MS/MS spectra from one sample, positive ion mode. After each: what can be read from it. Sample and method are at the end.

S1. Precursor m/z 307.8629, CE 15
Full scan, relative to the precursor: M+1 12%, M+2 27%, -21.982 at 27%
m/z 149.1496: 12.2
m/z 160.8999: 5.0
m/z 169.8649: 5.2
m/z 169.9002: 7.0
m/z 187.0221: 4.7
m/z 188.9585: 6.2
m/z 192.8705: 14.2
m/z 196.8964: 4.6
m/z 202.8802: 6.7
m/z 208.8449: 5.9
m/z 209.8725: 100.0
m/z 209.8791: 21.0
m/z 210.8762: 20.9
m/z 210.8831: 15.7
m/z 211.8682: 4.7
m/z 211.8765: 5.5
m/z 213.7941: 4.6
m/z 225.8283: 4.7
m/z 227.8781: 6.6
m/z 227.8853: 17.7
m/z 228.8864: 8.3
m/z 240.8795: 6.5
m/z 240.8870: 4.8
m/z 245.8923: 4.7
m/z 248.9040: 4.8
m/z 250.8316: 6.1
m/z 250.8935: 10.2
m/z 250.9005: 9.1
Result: Reads as inorganic or metal-containing ion. A better scan would help confirm this. (p = 0.73). Elutes at 1079 s.

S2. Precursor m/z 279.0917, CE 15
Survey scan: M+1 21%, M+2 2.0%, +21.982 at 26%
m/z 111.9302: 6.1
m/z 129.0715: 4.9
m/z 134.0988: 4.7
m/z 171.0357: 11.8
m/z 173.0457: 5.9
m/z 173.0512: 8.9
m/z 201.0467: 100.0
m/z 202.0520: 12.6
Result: [M+H]+ of C18H15OP; best candidate, uncertain: Triphenylphosphine oxide, O=P(c1ccccc1)(c1ccccc1)c1ccccc1. Likely class: Benzene and substituted derivatives. A better scan would help confirm this. (p = 0.70). Elutes at 1084 s.
Chance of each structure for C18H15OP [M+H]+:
- 70% Triphenylphosphine oxide, O=P(c1ccccc1)(c1ccccc1)c1ccccc1
- 30% not listed
Peaks:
- m/z 201.0467 C12H10OP+ (loss of C6H6)

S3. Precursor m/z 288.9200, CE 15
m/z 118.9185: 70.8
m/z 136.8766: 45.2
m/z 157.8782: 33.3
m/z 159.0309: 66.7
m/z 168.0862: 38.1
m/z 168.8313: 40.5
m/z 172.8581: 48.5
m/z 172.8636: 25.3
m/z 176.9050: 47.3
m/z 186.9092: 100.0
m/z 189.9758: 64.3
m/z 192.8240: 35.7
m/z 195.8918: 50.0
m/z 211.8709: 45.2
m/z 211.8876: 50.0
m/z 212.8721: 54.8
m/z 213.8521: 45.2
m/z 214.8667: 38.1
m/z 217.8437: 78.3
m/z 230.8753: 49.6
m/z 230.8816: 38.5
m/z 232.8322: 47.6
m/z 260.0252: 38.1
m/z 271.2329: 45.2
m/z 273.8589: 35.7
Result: Ion formula probably C9H6O3PS3+. Much of the strong signal is not assigned to this ion. The spectrum may be mixed. Elutes at 1086 s.

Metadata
Mass spectrometer: Waters SYNAPT G2-S
